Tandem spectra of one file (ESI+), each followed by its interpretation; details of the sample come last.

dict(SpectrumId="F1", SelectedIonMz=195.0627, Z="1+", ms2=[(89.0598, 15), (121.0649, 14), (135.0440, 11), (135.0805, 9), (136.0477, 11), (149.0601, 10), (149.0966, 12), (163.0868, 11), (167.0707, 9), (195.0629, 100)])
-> Composition C8H12NaO4+; not identified further. This ion alone may not settle the call. Eluted at 2.9 min.

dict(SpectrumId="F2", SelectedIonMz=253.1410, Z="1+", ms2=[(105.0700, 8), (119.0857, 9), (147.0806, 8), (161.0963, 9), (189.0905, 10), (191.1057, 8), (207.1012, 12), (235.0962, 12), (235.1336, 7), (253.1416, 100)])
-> Ion formula probably C12H22NaO4+. This spectrum alone may not be enough to confirm it. Eluted at 3.9 min.
Peak assignments: 105.0700: C8H9+; 119.0857: C9H11+; 147.0806: C10H11O+; 161.0963: C11H13O+; 253.1416: precursor

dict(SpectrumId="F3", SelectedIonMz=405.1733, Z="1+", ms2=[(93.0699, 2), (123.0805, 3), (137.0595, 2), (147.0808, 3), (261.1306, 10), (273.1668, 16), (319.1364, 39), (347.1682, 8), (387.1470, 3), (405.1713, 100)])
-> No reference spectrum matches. Ranked ion formulas (unconfirmed): C16H30NaO10+, score 0.31; C22H29O5S+, score 0.16. By mass alone: 123.0805 C8H11O+, 93.0699 C7H9+. Eluted at 4.2 min.

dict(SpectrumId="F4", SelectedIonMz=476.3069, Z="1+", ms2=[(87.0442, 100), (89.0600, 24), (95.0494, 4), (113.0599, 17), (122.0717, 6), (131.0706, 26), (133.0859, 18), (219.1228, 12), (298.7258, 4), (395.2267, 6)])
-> [M+NH4]+ of C20H42O11; a weak lead is decaethylene glycol, OCCOCCOCCOCCOCCOCCOCCOCCOCCOCCO or something close to it. Likely class: Organooxygen compounds. Eluted at 3.6 min.
Ranked candidates for C20H42O11 [M+NH4]+: decaethylene glycol, OCCOCCOCCOCCOCCOCCOCCOCCOCCOCCO, p=0.36; COC(COCCOCCOCCOCCOCCOCCOCCOCCO)OC, p=0.03; not listed, p=0.61
Peak assignments: 87.0442: C4H7O2+; 89.0600: C4H9O2+; 95.0494: C6H7O+; 113.0599: C6H9O2+; 131.0706: C6H11O3+; 133.0859: C6H13O3+; 219.1228: C10H19O5+; 395.2267: C18H35O9+

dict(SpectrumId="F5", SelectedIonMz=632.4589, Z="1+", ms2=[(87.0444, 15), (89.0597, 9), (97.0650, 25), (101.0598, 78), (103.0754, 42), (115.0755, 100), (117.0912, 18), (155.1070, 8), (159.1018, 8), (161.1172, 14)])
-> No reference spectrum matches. No confident formula. By mass alone: 161.1172 C8H17O3+, 159.1018 C8H15O3+, 155.1070 C9H15O2+, 117.0912 C6H13O2+, 115.0755 C6H11O2+, 103.0754 C5H11O2+, 101.0598 C5H9O2+, 97.0650 C6H9O+, 89.0597 C4H9O2+, 87.0444 C4H7O2+. Eluted at 9.3 min.

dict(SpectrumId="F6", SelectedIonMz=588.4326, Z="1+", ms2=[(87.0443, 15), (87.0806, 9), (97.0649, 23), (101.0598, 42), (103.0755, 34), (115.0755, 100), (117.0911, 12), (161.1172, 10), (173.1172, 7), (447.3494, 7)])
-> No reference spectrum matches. No confident formula. By mass alone: 173.1172 C9H17O3+, 161.1172 C8H17O3+, 117.0911 C6H13O2+, 115.0755 C6H11O2+, 103.0755 C5H11O2+, 101.0598 C5H9O2+, 97.0649 C6H9O+, 87.0806 C5H11O+, 87.0443 C4H7O2+. Eluted at 9.4 min.

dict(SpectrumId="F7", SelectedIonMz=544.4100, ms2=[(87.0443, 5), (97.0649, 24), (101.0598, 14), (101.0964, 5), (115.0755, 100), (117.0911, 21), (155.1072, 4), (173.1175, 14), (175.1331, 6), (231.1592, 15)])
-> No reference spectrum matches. No confident formula. By mass alone: 173.1175 C9H17O3+, 117.0911 C6H13O2+, 115.0755 C6H11O2+, 101.0964 C6H13O+, 101.0598 C5H9O2+, 97.0649 C6H9O+, 87.0443 C4H7O2+. Eluted at 9.4 min.

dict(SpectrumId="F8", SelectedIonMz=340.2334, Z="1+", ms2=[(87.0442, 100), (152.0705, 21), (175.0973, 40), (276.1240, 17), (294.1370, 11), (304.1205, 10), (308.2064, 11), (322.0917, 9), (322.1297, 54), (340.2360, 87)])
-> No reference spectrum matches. No confident formula. Precursor loses CH4O to 308.2064. By mass alone: 87.0442 C4H7O2+. Eluted at 4.0 min.

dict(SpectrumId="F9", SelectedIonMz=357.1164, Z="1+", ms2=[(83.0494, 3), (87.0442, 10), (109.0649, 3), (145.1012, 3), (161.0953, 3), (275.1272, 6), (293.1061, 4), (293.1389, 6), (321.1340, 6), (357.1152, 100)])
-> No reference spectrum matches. No confident formula. By mass alone: 145.1012 C11H13+, 109.0649 C7H9O+, 87.0442 C4H7O2+, 83.0494 C5H7O+. Eluted at 4.3 min.

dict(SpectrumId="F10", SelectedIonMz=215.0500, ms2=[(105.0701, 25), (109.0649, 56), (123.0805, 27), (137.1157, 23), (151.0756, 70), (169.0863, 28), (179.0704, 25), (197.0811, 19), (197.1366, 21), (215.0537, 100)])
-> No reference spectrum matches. No confident formula. By mass alone: 123.0805 C8H11O+, 109.0649 C7H9O+. Eluted at 2.3 min.

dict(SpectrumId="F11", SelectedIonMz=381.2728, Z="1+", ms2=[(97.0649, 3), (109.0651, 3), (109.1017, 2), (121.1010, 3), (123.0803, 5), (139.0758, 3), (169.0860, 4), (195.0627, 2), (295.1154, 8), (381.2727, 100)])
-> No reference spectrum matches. No confident formula. By mass alone: 139.0758 C8H11O2+, 123.0803 C8H11O+, 121.1010 C9H13+, 109.1017 C8H13+, 109.0651 C7H9O+, 97.0649 C6H9O+. Eluted at 9.0 min.

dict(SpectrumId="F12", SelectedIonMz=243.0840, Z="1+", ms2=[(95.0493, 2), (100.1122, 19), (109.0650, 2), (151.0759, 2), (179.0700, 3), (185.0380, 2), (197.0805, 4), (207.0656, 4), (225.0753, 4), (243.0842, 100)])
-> Ion formula probably C15H15OS+. This spectrum alone may not be enough to confirm it. Eluted at 2.5 min.

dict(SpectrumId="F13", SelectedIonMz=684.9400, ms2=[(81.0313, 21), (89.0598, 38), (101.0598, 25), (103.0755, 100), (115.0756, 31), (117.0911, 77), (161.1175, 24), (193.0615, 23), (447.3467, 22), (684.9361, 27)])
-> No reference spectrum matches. No confident formula. By mass alone: 161.1175 C8H17O3+, 117.0911 C6H13O2+, 115.0756 C6H11O2+, 103.0755 C5H11O2+, 101.0598 C5H9O2+, 89.0598 C4H9O2+. Eluted at 10.6 min.

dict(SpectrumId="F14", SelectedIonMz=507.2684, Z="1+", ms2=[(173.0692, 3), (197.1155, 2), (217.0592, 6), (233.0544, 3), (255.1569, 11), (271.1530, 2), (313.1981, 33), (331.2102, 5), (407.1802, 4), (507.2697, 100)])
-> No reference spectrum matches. Ranked ion formulas (unconfirmed): C24H40N2NaO8+, score 0.39. Eluted at 7.5 min.

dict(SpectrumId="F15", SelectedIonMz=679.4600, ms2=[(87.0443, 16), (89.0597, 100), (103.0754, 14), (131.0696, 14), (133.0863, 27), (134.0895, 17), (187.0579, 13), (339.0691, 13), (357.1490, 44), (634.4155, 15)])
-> Ion formula probably C33H68NaO12+. This ion alone may not settle the call. Eluted at 10.6 min.
Peak assignments: 87.0443: C4H7O2+; 89.0597: C4H9O2+; 103.0754: C5H11O2+; 131.0696: C6H11O3+; 133.0863: C6H13O3+; 187.0579: C6H12NaO5+

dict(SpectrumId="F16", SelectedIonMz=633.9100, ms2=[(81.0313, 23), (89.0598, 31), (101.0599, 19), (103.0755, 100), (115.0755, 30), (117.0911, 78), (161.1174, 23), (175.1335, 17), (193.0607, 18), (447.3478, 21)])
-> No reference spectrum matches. No confident formula. By mass alone: 161.1174 C8H17O3+, 117.0911 C6H13O2+, 115.0755 C6H11O2+, 103.0755 C5H11O2+, 101.0599 C5H9O2+, 89.0598 C4H9O2+. Eluted at 10.5 min.

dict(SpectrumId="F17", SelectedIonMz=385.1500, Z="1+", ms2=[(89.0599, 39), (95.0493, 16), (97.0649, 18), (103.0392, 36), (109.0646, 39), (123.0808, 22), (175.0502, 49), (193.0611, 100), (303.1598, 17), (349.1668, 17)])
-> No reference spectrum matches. Ranked ion formulas (unconfirmed): C19H21N4O5+, score 0.13. By mass alone: 123.0808 C8H11O+, 109.0646 C7H9O+, 103.0392 C4H7O3+, 97.0649 C6H9O+, 95.0493 C6H7O+, 89.0599 C4H9O2+. Eluted at 5.3 min.

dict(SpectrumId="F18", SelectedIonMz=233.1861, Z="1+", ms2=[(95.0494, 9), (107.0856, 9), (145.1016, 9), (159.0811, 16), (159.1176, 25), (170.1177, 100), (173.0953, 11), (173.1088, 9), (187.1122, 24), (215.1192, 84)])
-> Ion formula probably C11H25N2O3+. This ion alone may not settle the call. Eluted at 4.1 min.

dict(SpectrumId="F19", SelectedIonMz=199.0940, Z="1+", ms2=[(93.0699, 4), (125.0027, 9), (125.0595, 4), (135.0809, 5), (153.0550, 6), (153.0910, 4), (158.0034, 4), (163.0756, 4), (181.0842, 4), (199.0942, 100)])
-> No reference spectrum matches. No confident formula. Precursor loses H2O to 181.0842. By mass alone: 153.0550 C8H9O3+. Eluted at 2.3 min.

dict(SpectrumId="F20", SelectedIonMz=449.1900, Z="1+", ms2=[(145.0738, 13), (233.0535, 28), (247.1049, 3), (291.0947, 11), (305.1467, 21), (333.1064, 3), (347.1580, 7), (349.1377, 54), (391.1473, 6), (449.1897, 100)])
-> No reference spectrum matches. No confident formula. Eluted at 7.5 min.

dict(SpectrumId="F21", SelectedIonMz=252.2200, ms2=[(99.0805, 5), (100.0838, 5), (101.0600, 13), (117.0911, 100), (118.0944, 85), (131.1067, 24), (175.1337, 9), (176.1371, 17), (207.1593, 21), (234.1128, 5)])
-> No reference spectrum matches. No confident formula. Eluted at 4.5 min.

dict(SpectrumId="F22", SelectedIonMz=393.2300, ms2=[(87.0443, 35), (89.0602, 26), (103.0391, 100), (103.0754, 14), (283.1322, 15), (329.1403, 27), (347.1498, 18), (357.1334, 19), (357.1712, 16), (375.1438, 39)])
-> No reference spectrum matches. No confident formula. By mass alone: 103.0754 C5H11O2+, 103.0391 C4H7O3+, 89.0602 C4H9O2+, 87.0443 C4H7O2+. Eluted at 5.2 min.

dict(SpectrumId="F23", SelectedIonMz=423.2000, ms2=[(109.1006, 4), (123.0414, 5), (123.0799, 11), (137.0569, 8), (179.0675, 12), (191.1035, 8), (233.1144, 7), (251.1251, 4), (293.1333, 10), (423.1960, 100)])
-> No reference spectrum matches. No confident formula. Eluted at 9.5 min.

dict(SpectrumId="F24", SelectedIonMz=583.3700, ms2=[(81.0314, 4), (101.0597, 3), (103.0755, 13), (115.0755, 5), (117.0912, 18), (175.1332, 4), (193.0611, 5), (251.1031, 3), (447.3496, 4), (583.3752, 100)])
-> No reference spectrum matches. No confident formula. By mass alone: 117.0912 C6H13O2+, 115.0755 C6H11O2+, 103.0755 C5H11O2+, 101.0597 C5H9O2+. Eluted at 10.4 min.

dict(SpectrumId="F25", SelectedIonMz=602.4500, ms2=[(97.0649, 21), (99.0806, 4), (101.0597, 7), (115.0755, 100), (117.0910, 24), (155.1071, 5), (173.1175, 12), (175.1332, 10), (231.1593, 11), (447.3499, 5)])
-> Ion C29H64NO11+, likely [M+NH4]+ of C29H60O11; structure open. Eluted at 9.8 min.
Ranked candidates for C29H60O11 [M+NH4]+: CC(O)COC(C)COC(C)COC(C)COC(C)COC(C)COC(C)COC(C)COC(C)COCCO (in silico), p=0.06; CC(CO)OCC(C)OCC(C)OCC(C)OCC(C)OCC(C)OCC(C)OCC(C)OCC(C)OCCO (in silico), p=0.05; CCOCC(O)COC(C)COC(C)COC(C)COC(C)COC(C)COC(C)COC(C)COC(C)CO, p=0.04; CC(O)COC(C)COC(C)COC(C)COC(C)COC(C)COC(C)COC(C)COC(C)COC(C)O (in silico), p=0.03; not listed, p=0.82
Peak assignments: 97.0649: C6H9O+; 101.0597: C5H9O2+; 115.0755: C6H11O2+; 117.0910: C6H13O2+; 155.1071: C9H15O2+; 173.1175: C9H17O3+; 175.1332: C9H19O3+; 231.1593: C12H23O4+

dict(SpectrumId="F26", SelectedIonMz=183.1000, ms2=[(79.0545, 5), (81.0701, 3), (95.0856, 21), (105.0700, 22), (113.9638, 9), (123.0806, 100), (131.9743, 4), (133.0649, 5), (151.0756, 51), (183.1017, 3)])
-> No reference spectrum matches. No confident formula. By mass alone: 123.0806 C8H11O+, 105.0700 C8H9+, 95.0856 C7H11+, 79.0545 C6H7+. Eluted at 5.6 min.

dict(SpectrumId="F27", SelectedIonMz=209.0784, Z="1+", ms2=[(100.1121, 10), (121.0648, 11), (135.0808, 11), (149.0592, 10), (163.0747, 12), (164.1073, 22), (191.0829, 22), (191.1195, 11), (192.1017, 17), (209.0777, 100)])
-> Ion formula probably C9H14NaO4+. This spectrum alone may not be enough to confirm it. Eluted at 2.9 min.

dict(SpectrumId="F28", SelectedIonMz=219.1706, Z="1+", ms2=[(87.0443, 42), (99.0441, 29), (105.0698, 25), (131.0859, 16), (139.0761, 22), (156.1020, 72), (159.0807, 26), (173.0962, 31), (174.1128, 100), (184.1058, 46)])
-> Ion formula probably C10H23N2O3+. This ion alone may not settle the call. Eluted at 3.1 min.
Peak assignments: 87.0443: C4H7O2+; 99.0441: C5H7O2+; 105.0698: C8H9+; 156.1020: C8H14NO2+; 174.1128: C8H16NO3+

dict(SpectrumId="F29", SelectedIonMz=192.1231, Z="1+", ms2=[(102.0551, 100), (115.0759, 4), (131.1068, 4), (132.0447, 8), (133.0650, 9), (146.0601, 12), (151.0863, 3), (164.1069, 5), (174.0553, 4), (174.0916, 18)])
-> Ion formula probably C8H18NO4+. Eluted at 3.8 min.
Peak assignments: 102.0551: C4H8NO2+

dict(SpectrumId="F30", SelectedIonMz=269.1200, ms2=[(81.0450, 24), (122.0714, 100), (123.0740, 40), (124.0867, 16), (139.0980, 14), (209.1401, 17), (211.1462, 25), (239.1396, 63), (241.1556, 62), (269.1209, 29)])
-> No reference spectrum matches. No confident formula. By mass alone: 139.0980 C6H11N4+, 124.0867 C6H10N3+, 122.0714 C6H8N3+. Eluted at 0.9 min.

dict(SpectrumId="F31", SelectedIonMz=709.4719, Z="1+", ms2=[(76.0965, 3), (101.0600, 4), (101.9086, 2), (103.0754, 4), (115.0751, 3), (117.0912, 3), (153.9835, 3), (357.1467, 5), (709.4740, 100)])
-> Ion C34H70NaO13+, likely [M+Na]+ of C34H70O13; structure open. Likely class: Organooxygen compounds. This ion alone may not settle the call. Eluted at 10.3 min.
Peak assignments: 101.0600: C5H9O2+; 103.0754: C5H11O2+; 115.0751: C6H11O2+; 117.0912: C6H13O2+; 709.4740: precursor

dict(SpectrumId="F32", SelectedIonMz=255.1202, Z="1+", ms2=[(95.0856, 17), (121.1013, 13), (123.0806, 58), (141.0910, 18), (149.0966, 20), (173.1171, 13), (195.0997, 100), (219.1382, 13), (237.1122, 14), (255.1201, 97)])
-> Ion C11H20NaO5+, likely [M+Na]+ of C11H20O5; structure open. Eluted at 5.3 min.
Peak assignments: 95.0856: C7H11+; 121.1013: C9H13+; 123.0806: C8H11O+; 141.0910: C8H13O2+; 149.0966: C10H13O+; 173.1171: C9H17O3+; 195.0997: C9H16NaO3+; 255.1201: precursor

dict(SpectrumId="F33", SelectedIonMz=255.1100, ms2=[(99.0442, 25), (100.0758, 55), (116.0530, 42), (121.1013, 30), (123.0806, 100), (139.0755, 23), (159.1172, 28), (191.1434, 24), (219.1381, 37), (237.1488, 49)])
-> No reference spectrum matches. No confident formula. By mass alone: 159.1172 C12H15+, 123.0806 C8H11O+, 121.1013 C9H13+, 100.0758 C5H10NO+, 99.0442 C5H7O2+. Eluted at 7.3 min.

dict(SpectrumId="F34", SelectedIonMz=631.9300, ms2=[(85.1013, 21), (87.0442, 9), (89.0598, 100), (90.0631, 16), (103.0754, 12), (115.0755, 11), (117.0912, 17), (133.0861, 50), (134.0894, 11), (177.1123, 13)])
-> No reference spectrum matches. No confident formula. By mass alone: 133.0861 C6H13O3+, 117.0912 C6H13O2+, 115.0755 C6H11O2+, 103.0754 C5H11O2+, 89.0598 C4H9O2+, 87.0442 C4H7O2+, 85.1013 C6H13+. Eluted at 10.6 min.

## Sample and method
Organism or sample type: Pseudo-nitzschia subpacifica
Instrument: Q-Exactive
Run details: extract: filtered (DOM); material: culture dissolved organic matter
Project: Pseudonitzschia Metabolomes
